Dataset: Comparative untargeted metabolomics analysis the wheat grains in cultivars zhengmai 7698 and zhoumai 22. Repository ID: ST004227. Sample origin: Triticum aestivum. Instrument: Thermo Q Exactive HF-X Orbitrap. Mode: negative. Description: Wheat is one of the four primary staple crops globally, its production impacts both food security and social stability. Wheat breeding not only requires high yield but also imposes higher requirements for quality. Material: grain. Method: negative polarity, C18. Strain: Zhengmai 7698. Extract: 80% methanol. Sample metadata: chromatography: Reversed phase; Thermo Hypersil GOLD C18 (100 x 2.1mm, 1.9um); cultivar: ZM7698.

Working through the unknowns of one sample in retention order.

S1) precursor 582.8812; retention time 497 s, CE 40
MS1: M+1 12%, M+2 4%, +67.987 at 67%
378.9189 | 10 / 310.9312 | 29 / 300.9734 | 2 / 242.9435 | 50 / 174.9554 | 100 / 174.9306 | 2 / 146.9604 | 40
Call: Likely inorganic or metal-containing ion. Estimated probability 0.80.

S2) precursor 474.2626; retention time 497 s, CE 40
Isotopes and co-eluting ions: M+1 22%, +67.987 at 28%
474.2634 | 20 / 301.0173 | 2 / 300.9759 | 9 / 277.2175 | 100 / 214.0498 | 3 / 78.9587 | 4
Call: Composition C23H41NO7P-; not identified further. This scan alone may not settle the call.

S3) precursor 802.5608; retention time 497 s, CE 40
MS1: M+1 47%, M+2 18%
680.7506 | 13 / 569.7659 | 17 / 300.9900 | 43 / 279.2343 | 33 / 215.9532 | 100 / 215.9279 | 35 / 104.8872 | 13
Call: Tentatively the lipid PC 34:2 (C42H80NO8P, [M+HCOO]-).

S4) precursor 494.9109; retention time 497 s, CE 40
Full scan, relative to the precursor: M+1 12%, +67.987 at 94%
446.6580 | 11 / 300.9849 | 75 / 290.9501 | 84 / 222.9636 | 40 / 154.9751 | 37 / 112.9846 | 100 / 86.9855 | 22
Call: Likely inorganic or metal-containing ion. Estimated probability 0.80.

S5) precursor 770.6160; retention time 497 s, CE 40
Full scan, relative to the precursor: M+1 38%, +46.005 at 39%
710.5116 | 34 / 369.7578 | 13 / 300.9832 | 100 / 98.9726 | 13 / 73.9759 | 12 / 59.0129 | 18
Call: Tentative composition C44H84NO9-. This scan alone may not settle the call. Much of the strong signal is not assigned to this ion.

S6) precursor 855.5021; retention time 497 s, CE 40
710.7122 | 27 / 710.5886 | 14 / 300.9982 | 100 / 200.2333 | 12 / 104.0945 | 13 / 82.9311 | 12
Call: Tentative composition C43H77NaO13P-. This ion alone may not settle the call. The spectrum may be mixed.

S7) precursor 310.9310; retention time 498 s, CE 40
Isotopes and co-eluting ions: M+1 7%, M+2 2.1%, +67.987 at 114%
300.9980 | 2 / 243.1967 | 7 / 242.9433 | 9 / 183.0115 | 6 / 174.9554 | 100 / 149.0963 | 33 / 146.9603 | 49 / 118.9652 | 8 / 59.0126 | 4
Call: Likely inorganic or metal-containing ion. Estimated probability 0.80.

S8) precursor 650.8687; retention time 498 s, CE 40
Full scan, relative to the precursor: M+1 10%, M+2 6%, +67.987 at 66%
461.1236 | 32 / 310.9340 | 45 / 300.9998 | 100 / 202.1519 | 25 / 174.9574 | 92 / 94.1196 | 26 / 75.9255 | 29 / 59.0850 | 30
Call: Likely inorganic or metal-containing ion. This scan alone may not settle the call. Estimated probability 0.78.

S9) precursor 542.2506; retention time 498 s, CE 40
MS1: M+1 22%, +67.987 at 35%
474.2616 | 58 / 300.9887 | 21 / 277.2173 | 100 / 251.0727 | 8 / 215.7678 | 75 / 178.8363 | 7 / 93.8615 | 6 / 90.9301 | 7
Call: Tentative composition C24H42NNaO9P-. This ion alone may not settle the call.

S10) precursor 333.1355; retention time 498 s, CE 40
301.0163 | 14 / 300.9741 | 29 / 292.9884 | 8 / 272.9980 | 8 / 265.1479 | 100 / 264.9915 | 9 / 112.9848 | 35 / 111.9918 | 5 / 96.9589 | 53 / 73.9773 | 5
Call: Composition C13H26NaO6S-; not identified further. This ion alone may not settle the call. The spectrum may be mixed.

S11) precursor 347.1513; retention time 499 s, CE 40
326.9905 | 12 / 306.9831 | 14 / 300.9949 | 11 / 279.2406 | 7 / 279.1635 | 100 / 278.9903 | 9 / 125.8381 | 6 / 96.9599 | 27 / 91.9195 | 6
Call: Tentative composition C14H28NaO6S-. This ion alone may not settle the call. The spectrum may be mixed.

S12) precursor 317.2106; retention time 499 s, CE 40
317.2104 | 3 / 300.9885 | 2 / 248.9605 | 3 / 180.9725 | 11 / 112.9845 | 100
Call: Tentative composition C18H30NaO3-. This ion alone may not settle the call. Much of the strong signal is not assigned to this ion. The spectrum may be mixed.

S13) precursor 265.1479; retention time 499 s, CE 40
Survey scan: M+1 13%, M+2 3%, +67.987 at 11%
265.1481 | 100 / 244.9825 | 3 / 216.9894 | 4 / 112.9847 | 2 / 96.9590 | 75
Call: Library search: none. Ranked ion formulas (unconfirmed): C12H25O4S- (54% of fragment height). The first would be C12H26O4S as [M-H]-.

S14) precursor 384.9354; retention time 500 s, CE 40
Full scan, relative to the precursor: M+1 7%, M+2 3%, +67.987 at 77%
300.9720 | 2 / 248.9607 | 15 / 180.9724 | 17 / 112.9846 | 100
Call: Reads as salt cluster ion (C6O6F9Na2-). Estimated probability 0.96.

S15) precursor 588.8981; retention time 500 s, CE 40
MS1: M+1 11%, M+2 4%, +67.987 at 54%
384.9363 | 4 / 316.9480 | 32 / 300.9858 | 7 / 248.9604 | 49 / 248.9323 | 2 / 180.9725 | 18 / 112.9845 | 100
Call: Likely inorganic or metal-containing ion. Estimated probability 0.80.

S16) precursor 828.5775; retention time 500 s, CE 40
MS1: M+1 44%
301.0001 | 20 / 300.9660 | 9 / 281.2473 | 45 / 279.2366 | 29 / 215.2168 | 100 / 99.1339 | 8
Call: Tentative composition C45H83NO10P-. Much of the strong signal is not assigned to this ion.

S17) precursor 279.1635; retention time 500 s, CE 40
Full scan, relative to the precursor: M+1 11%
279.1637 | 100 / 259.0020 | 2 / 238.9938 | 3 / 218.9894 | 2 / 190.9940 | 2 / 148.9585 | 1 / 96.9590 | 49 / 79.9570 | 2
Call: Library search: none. Ranked ion formulas (unconfirmed): C13H27O4S- (36% of fragment height).

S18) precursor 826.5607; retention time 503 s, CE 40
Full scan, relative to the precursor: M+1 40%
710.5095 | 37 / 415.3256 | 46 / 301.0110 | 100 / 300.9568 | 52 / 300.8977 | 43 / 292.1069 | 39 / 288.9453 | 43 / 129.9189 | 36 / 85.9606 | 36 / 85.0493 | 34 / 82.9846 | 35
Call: Tentative composition C45H81NO10P-.

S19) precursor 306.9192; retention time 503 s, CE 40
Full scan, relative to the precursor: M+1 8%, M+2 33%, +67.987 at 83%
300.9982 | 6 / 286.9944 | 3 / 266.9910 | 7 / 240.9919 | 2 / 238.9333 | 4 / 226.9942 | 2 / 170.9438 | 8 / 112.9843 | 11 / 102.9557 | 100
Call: Likely inorganic or metal-containing ion. Estimated probability 0.80.

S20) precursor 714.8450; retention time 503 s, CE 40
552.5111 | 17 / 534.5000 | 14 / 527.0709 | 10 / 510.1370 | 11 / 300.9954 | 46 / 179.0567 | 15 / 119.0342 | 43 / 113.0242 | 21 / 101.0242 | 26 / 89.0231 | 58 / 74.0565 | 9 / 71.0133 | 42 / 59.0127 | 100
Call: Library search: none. Formula: undetermined. The spectrum may be mixed.

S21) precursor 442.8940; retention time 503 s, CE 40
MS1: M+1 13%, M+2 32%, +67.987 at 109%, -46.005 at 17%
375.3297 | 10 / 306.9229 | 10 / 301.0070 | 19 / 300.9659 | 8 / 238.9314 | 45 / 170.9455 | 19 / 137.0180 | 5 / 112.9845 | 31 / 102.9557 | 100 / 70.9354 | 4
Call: Likely inorganic or metal-containing ion. Estimated probability 0.80.

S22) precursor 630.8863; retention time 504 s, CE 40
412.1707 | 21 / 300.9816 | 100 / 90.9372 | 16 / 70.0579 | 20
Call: Likely inorganic or metal-containing ion. Estimated probability 0.65. The spectrum may be mixed.
